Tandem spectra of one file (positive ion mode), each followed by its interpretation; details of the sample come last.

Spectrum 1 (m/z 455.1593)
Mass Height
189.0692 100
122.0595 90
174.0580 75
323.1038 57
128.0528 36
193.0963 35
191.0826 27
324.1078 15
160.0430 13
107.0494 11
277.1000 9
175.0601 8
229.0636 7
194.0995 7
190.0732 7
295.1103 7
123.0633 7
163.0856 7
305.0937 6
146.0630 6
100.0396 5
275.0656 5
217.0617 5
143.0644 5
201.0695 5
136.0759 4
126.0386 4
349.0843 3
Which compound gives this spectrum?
Ion C19H27N4O7S+, likely [M+H]+ of C19H26N4O7S; structure open. Elutes at 0.6 min.
Peak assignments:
  100.0396 = C4H6NO2+
  107.0494 = C7H7O+
  122.0595 = C7H8NO+
  128.0528 = C6H10NS+
  136.0759 = C8H10NO+
  143.0644 = C6H11N2S+
  146.0630 = C6H12NOS+
  160.0430 = C6H10NO2S+
  163.0856 = C9H11N2O+
  174.0580 = C7H12NO2S+
  193.0963 = C10H13N2O2+
Candidates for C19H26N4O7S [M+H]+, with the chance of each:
  CC(N)C(=O)NC(C(=O)NC(C(=O)O)C1NC(C(=O)O)C(C)(C)S1)c1ccc(O)cc1 (in silico), p=10%
  other, p=90%

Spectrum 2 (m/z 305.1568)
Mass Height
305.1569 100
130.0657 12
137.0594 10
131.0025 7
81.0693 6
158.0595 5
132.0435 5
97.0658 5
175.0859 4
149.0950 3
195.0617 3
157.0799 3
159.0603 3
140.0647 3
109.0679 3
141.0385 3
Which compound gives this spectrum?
The ion is C12H26NaO7+. This ion alone may not settle the call. Elutes at 2.1 min.

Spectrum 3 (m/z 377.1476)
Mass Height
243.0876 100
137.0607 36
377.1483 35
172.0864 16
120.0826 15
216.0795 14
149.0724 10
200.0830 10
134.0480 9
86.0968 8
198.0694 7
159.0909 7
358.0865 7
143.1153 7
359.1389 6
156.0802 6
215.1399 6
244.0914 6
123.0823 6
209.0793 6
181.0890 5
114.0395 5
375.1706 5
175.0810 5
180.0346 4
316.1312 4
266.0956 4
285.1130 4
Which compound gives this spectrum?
[M+H]+ of C17H20N4O6, probably Riboflavin, Cc1cc2nc3c(=O)[nH]c(=O)nc-3n(CC(O)C(O)C(O)CO)c2cc1C. Elutes at 3.3 min.
Peak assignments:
  86.0968 = C5H12N+
  120.0826 = C8H10N+
  137.0607 = C8H9O2+
  149.0724 = C8H9N2O+
  156.0802 = C11H10N+
  159.0909 = C10H11N2+
  172.0864 = C10H10N3+
  175.0810 = C5H11N4O3+
  216.0795 = C16H10N+
  316.1312 = C16H18N3O4+ (loss of CH3NO2)
  359.1389 = C17H19N4O5+ (loss of H2O)
  377.1483 = precursor
Candidates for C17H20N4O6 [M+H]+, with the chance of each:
  Riboflavin, Cc1cc2nc3c(=O)[nH]c(=O)nc-3n(CC(O)C(O)C(O)CO)c2cc1C, p=82%
  Cc1ccc2c(nc3c(=O)[nH]c(=O)nc-3n2CC(O)C(O)C(O)CO)c1C, p=7%
  Cc1cc2nc3[nH]c(=O)n(CC(O)C(O)C(O)CO)c(=O)c3nc2cc1C, p=3%
  other, p=8%

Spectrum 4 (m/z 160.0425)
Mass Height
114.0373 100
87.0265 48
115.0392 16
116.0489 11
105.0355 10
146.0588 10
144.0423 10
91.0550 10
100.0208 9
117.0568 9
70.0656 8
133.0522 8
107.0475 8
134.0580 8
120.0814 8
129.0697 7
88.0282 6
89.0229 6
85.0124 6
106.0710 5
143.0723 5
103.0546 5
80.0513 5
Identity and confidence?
Ion C6H10NO2S+, likely [M+H]+ of C6H9NO2S; structure open. Elutes at 0.5 min.
Peak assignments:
  70.0656 = C4H8N+ (loss of C2H2O2S)
  80.0513 = C5H6N+ (loss of CH4O2S)
  85.0124 = C4H5S+ (loss of C2H5NO2)
  87.0265 = C4H7S+ (loss of C2H3NO2)
  100.0208 = C4H6NS+ (loss of C2H4O2)
  105.0355 = C4H9OS+ (loss of C2HNO)
  114.0373 = C5H8NS+ (loss of CH2O2)
Candidates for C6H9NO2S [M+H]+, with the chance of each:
  5,5-dimethyl-4H-1,3-thiazole-4-carboxylic acid, CC1(C)SC=NC1C(=O)O, p=13%
  other, p=87%

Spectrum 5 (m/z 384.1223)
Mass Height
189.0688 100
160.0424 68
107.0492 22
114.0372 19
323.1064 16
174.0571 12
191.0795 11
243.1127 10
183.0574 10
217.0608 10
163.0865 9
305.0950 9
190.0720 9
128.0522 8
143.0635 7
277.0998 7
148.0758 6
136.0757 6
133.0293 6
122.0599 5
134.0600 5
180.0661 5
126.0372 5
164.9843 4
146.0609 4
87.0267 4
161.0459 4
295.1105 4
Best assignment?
[M+H]+ of C16H21N3O6S; a weak lead is amoxicilloic acid, CC1(C)SC(C(NC(=O)C(N)c2ccc(O)cc2)C(=O)O)NC1C(=O)O or something close to it. Elutes at 0.4 min.
Peak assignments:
  87.0267 = C4H7S+
  107.0492 = C7H7O+
  114.0372 = C5H8NS+
  122.0599 = C7H8NO+
  126.0372 = C6H8NS+
  128.0522 = C6H10NS+
  133.0293 = C8H5O2+
  134.0600 = C8H8NO+
  136.0757 = C8H10NO+
  143.0635 = C6H11N2S+
  146.0609 = C9H8NO+
  148.0758 = C9H10NO+
  160.0424 = C6H10NO2S+
  163.0865 = C9H11N2O+
  164.9843 = C4H5O5S+
  174.0571 = C7H12NO2S+
  180.0661 = C9H10NO3+
  183.0574 = C8H11N2OS+
  191.0795 = C10H11N2O2+
  217.0608 = C11H9N2O3+
  243.1127 = C14H15N2O2+
  277.0998 = C14H17N2O2S+
  305.0950 = C15H17N2O3S+ (loss of CH5NO3)
  323.1064 = C15H19N2O4S+ (loss of CH3NO2)
Candidates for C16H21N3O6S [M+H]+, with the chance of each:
  amoxicilloic acid, CC1(C)SC(C(NC(=O)C(N)c2ccc(O)cc2)C(=O)O)NC1C(=O)O, p=59%
  other, p=41%

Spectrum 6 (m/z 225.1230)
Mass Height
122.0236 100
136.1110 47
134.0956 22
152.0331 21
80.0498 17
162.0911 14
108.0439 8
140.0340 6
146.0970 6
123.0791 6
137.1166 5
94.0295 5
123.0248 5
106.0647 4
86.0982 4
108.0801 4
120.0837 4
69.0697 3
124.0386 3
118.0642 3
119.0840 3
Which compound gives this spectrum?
Ion C11H17N2O3+, likely [M+H]+ of C11H16N2O3; structure open. Elutes at 2.6 min.
Peak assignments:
  80.0498 = C5H6N+
  86.0982 = C5H12N+
  94.0295 = C5H4NO+
  106.0647 = C7H8N+
  108.0439 = C6H6NO+
  108.0801 = C7H10N+
  122.0236 = C6H4NO2+
  123.0791 = C8H11O+
  134.0956 = C9H12N+ (loss of C2H5NO3)
  136.1110 = C9H14N+ (loss of C2H3NO3)
  140.0340 = C6H6NO3+ (loss of C5H11N)
  146.0970 = C10H12N+ (loss of CH5NO3)
  152.0331 = C7H6NO3+ (loss of C4H11N)
  162.0911 = C10H12NO+ (loss of CH5NO2)
Candidates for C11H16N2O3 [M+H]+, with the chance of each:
  NCCCCCn1c(C=O)ccc1C(=O)O (in silico), p=17%
  other, p=83%

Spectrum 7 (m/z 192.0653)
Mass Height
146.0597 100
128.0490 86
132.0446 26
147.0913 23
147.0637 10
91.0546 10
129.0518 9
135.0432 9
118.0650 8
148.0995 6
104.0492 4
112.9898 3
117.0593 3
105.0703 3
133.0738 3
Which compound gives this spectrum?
[M+H]+ of C10H9NO3, probably (2-oxo-2,3-dihydro-1H-indol-3-yl)acetic acid, O=C(O)CC1C(O)=Nc2ccccc21. A better scan would help confirm this. Elutes at 2.9 min.
Peak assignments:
  91.0546 = C7H7+ benzyl/tropylium
  104.0492 = C7H6N+ (loss of C3H4O3)
  118.0650 = C8H8N+ (loss of C2H2O3)
  128.0490 = C9H6N+ (loss of CH2O2 + H2O)
  132.0446 = C8H6NO+ (loss of C2H4O2)
  135.0432 = C8H7O2+ (loss of C2H3NO)
  146.0597 = C9H8NO+ (loss of CH2O2)
Candidates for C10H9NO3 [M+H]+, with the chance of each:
  (2-oxo-2,3-dihydro-1H-indol-3-yl)acetic acid, O=C(O)CC1C(O)=Nc2ccccc21, p=81%
  other, p=19%

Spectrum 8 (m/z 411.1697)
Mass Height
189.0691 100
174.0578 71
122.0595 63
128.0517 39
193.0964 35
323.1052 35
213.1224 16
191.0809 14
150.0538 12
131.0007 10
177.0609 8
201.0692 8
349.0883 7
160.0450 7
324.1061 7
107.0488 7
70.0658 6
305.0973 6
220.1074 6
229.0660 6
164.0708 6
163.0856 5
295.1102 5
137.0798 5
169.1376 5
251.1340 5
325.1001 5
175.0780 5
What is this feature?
Best ion formula, uncertain: C18H27N4O5S+. Elutes at 1.1 min.
Peak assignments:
  70.0658 = C4H8N+
  107.0488 = C7H7O+
  122.0595 = C7H8NO+
  128.0517 = C6H10NS+
  137.0798 = C5H13O4+
  150.0538 = C8H8NO2+
  163.0856 = C9H11N2O+
  164.0708 = C9H10NO2+
  174.0578 = C7H12NO2S+
  175.0780 = C8H15O2S+
  177.0609 = C4H9N4O4+
  191.0809 = C10H11N2O2+
  193.0964 = C10H13N2O2+
  213.1224 = C10H17N2O3+
  220.1074 = C11H14N3O2+
  305.0973 = C15H17N2O3S+
  323.1052 = C15H19N2O4S+ (loss of C3H8N2O)
Candidates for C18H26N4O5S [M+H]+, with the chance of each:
  CC(N)C(=O)NC(C(=O)NCC1NC(C(=O)O)C(C)(C)S1)c1ccc(O)cc1 (in silico), p=11%
  other, p=89%

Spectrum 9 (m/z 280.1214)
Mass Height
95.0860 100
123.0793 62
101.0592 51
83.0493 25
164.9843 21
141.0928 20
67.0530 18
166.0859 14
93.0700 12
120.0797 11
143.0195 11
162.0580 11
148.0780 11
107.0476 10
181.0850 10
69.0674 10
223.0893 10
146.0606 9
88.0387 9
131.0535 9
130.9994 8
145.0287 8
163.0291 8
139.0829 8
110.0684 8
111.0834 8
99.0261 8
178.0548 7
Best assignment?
Ion C11H22NO5S+, likely [M+H]+ of C11H21NO5S; structure open. A better scan would help confirm this. Elutes at 0.6 min.
Peak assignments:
  67.0530 = C5H7+
  83.0493 = C5H7O+
  88.0387 = C3H6NO2+
  93.0700 = C7H9+
  95.0860 = C7H11+
  99.0261 = C5H7S+
  101.0592 = C5H9O2+
  107.0476 = C7H7O+
  120.0797 = C8H10N+
  123.0793 = C8H11O+
  131.0535 = C6H11OS+
  141.0928 = C8H13O2+
  145.0287 = C9H5O2+
  146.0606 = C9H8NO+
  148.0780 = C6H14NOS+
  162.0580 = C6H12NO2S+
  164.9843 = C4H5O5S+
  166.0859 = C9H12NO2+
  178.0548 = C6H12NO3S+
  181.0850 = C10H13O3+ (loss of CH9NO2S)

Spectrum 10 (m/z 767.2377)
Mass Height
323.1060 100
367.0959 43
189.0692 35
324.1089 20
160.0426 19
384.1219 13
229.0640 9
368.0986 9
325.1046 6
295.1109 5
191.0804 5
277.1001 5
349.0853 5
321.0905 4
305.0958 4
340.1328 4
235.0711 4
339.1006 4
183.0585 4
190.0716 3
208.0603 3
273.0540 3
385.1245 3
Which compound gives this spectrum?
Best ion formula, uncertain: C32H43N6O12S2+. Elutes at 0.4 min.
Peak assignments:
  160.0426 = C6H10NO2S+
  191.0804 = C10H11N2O2+
Candidates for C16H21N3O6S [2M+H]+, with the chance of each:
  amoxicilloic acid, CC1(C)SC(C(NC(=O)C(N)c2ccc(O)cc2)C(=O)O)NC1C(=O)O, p=30%
  CC(C)(S)C(N=CC(NC(=O)C(N)c1ccc(O)cc1)C(=O)O)C(=O)O, p=6%
  other, p=64%

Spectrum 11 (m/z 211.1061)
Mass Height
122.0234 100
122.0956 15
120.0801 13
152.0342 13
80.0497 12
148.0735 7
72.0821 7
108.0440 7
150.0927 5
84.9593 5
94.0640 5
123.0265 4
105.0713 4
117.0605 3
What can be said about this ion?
Ion C10H15N2O3+, likely [M+H]+ of C10H14N2O3; structure open. Elutes at 1.3 min.
Peak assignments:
  72.0821 = C4H10N+
  80.0497 = C5H6N+
  94.0640 = C6H8N+
  105.0713 = C8H9+
  108.0440 = C6H6NO+
  120.0801 = C8H10N+ (loss of C2H5NO3)
  122.0234 = C6H4NO2+ (loss of C4H11NO)
  122.0956 = C8H12N+ (loss of C2H3NO3)
  150.0927 = C9H12NO+ (loss of CH3NO2)
  152.0342 = C7H6NO3+ (loss of C3H9N)

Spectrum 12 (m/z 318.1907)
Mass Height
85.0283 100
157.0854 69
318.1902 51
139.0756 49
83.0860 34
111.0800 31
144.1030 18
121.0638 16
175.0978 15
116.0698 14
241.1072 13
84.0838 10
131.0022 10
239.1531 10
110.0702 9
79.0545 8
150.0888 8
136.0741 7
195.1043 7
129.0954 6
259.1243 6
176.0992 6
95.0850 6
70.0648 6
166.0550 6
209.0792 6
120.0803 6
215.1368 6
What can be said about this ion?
Tentatively the lipid CAR 8:1;O2 (C15H27NO6, [M+H]+). Elutes at 3.0 min.
Peak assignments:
  70.0648 = C4H8N+
  79.0545 = C6H7+
  83.0860 = C6H11+
  85.0283 = C4H5O2+
  95.0850 = C7H11+
  111.0800 = C7H11O+
  116.0698 = C5H10NO2+
  120.0803 = C8H10N+
  121.0638 = C8H9O+
  136.0741 = C8H10NO+
  139.0756 = C8H11O2+
  144.1030 = C7H14NO2+
  157.0854 = C8H13O3+
  175.0978 = C8H15O4+
  241.1072 = C12H17O5+ (loss of C3H11NO)
  318.1902 = precursor

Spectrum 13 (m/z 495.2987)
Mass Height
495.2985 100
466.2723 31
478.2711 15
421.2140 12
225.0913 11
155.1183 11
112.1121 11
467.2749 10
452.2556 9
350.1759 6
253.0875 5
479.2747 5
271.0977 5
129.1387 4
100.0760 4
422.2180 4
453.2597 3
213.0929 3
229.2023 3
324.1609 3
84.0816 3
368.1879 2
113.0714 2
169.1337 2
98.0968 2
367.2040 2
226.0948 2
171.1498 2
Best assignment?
Ion C28H39N4O4+, likely [M+H]+ of C28H38N4O4; structure open. A better scan would help confirm this. Elutes at 3.3 min.
Peak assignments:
  84.0816 = C5H10N+
  98.0968 = C6H12N+
  100.0760 = C5H10NO+
  112.1121 = C7H14N+
  113.0714 = C5H9N2O+
  129.1387 = C7H17N2+
  155.1183 = C8H15N2O+
  169.1337 = C9H17N2O+
  171.1498 = C9H19N2O+
  213.0929 = C14H13O2+
  225.0913 = C15H13O2+
  229.2023 = C11H25N4O+
  253.0875 = C16H13O3+
  324.1609 = C20H22NO3+
  350.1759 = C22H24NO3+
  421.2140 = C25H29N2O4+ (loss of C3H10N2)
  452.2556 = C26H34N3O4+ (loss of C2H5N)
  466.2723 = C27H36N3O4+ (loss of CH3N)
  478.2711 = C28H36N3O4+ (loss of NH3)
  495.2985 = precursor
Candidates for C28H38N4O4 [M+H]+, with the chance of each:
  O=C1CC2NCCCNCCCCN(CCCN1)C(=O)CCc1ccc(O)c(c1)Oc1ccc2cc1 (in silico), p=12%
  other, p=88%

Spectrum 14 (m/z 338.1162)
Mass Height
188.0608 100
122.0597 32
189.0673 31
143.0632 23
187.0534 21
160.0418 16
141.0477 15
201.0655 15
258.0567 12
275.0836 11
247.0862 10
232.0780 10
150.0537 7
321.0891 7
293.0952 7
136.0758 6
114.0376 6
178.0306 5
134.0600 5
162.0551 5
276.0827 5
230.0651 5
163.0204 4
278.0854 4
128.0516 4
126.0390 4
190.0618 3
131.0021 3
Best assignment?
Ion C15H20N3O4S+, likely [M+H]+ of C15H19N3O4S; structure open. Elutes at 3.0 min.
Peak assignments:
  114.0376 = C5H8NS+
  122.0597 = C7H8NO+
  128.0516 = C6H10NS+
  134.0600 = C8H8NO+
  136.0758 = C8H10NO+
  141.0477 = C6H9N2S+
  143.0632 = C6H11N2S+
  150.0537 = C8H8NO2+
  160.0418 = C6H10NO2S+
  162.0551 = C9H8NO2+
  163.0204 = C9H7OS+
  187.0534 = C7H11N2O2S+
  201.0655 = C11H9N2O2+
  230.0651 = C13H12NOS+
  232.0780 = C13H14NOS+
  275.0836 = C14H15N2O2S+ (loss of CH5NO2)
  276.0827 = C13H14N3O2S+ (loss of C2H6O2)
  278.0854 = C14H16NO3S+ (loss of CH4N2O)
  293.0952 = C14H17N2O3S+ (loss of CH3NO)
  321.0891 = C15H17N2O4S+ (loss of NH3)

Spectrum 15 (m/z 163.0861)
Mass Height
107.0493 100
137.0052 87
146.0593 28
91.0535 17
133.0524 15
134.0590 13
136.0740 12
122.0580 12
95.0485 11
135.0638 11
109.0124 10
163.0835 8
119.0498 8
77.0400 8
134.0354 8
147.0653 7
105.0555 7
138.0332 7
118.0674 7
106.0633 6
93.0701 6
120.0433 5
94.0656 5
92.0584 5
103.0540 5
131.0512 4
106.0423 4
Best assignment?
Best ion formula, uncertain: C9H11N2O+. This ion alone may not settle the call. Elutes at 0.8 min.
Peak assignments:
  77.0400 = C6H5+ (loss of C3H6N2O)
  91.0535 = C7H7+ (loss of C2H4N2O)
  93.0701 = C7H9+ (loss of C2H2N2O)
  94.0656 = C6H8N+ (loss of C3H3NO)
  95.0485 = C6H7O+ (loss of C3H4N2)
  103.0540 = C8H7+ (loss of CH4N2O)
  106.0633 = C7H8N+ (loss of C2H3NO)
  107.0493 = C7H7O+ (loss of C2H4N2)
  119.0498 = C8H7O+ (loss of CH4N2)
  120.0433 = C7H6NO+ (loss of C2H5N)
  122.0580 = C7H8NO+ (loss of C2H3N)
  134.0590 = C8H8NO+ (loss of CH3N)
  136.0740 = C8H10NO+ (loss of HCN)
  146.0593 = C9H8NO+ (loss of NH3)

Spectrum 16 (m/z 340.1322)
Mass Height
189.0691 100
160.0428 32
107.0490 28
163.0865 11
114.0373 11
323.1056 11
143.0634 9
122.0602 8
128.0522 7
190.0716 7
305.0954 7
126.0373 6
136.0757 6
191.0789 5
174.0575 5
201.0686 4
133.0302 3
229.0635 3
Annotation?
Tentatively CC1(C)SC(CNC(=O)C(N)c2ccc(O)cc2)NC1C(=O)O (C15H21N3O4S, [M+H]+). Elutes at 0.4 min.
Peak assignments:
  107.0490 = C7H7O+
  114.0373 = C5H8NS+
  122.0602 = C7H8NO+
  126.0373 = C6H8NS+
  128.0522 = C6H10NS+
  136.0757 = C8H10NO+
  143.0634 = C6H11N2S+
  160.0428 = C6H10NO2S+
  163.0865 = C9H11N2O+
  174.0575 = C7H12NO2S+
  189.0691 = C7H13N2O2S+
  201.0686 = C8H13N2O2S+
  305.0954 = C15H17N2O3S+ (loss of H2O + NH3)
  323.1056 = C15H19N2O4S+ (loss of NH3)
Candidates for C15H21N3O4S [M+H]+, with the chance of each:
  CC1(C)SC(CNC(=O)C(N)c2ccc(O)cc2)NC1C(=O)O, p=63%
  other, p=37%

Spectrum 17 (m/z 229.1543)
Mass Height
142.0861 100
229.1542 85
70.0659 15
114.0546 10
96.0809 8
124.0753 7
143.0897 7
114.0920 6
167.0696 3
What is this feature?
Tentatively Tmap, CC(C(=O)N1CCCC1C(=O)[O-])[N+](C)(C)C (C11H21N2O3, [M]+). Elutes at 0.4 min.
Peak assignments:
  70.0659 = C4H8N+
  96.0809 = C6H10N+
  114.0546 = C5H8NO2+
  114.0920 = C6H12NO+
  124.0753 = C7H10NO+
  142.0861 = C7H12NO2+ (loss of C4H9NO)
  229.1542 = precursor
Candidates, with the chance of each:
  Tmap, CC(C(=O)N1CCCC1C(=O)[O-])[N+](C)(C)C as [M]+, p=68%
  C[N+](C)(C)CCC(=O)N1CCCC1C(=O)O as [M]+ (in silico), p=3%
  other, p=29%

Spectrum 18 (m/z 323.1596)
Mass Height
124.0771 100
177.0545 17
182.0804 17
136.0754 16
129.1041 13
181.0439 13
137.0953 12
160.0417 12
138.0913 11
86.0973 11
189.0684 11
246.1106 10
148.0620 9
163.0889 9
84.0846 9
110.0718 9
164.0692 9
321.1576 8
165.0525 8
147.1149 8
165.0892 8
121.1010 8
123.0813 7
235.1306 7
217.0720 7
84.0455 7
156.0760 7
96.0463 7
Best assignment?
The ion is C16H23N2O5+. A better scan would help confirm this. Elutes at 3.4 min.
Peak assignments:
  84.0455 = C4H6NO+
  86.0973 = C5H12N+
  121.1010 = C9H13+
  123.0813 = C8H11O+
  124.0771 = C7H10NO+
  136.0754 = C8H10NO+
  137.0953 = C9H13O+
  138.0913 = C8H12NO+
  147.1149 = C11H15+
  148.0620 = C5H10NO4+
  164.0692 = C9H10NO2+
  165.0892 = C10H13O2+
  177.0545 = C10H9O3+
  182.0804 = C9H12NO3+
  189.0684 = C15H9+
  246.1106 = C14H16NO3+ (loss of C2H7NO2)

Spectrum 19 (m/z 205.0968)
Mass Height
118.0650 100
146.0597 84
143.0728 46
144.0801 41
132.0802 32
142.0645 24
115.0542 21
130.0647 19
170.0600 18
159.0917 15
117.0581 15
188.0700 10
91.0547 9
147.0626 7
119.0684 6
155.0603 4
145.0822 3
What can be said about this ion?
[M+H]+ of C11H12N2O2, probably Tryptophan, NC(Cc1c[nH]c2ccccc12)C(=O)O. Elutes at 0.9 min.
Peak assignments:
  91.0547 = C7H7+
  115.0542 = C9H7+ (loss of C2H6N2O2)
  118.0650 = C8H8N+ (loss of C3H5NO2)
  130.0647 = C9H8N+ indolylmethyl (quinolinium)
  132.0802 = C9H10N+ (loss of C2H3NO2)
  142.0645 = C10H8N+ (loss of CH5NO2)
  144.0801 = C10H10N+ (loss of CH3NO2)
  146.0597 = C9H8NO+ (loss of C2H5NO)
  159.0917 = C10H11N2+ tryptophan immonium
  170.0600 = C11H8NO+ (loss of H2O + NH3)
  188.0700 = C11H10NO2+ (loss of NH3)
Candidates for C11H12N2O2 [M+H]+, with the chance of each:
  Tryptophan, NC(Cc1c[nH]c2ccccc12)C(=O)O, p=72%
  other, p=28%

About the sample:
Organism: Homo sapiens
Instrument: maXis
Sample: method: C18 RP-UHPLC, positive ESI, Bruker maXis Impact HD; material: feces (swab extract); extract: 90% ethanol, resuspended in 50% methanol
Study: feeding study
Repository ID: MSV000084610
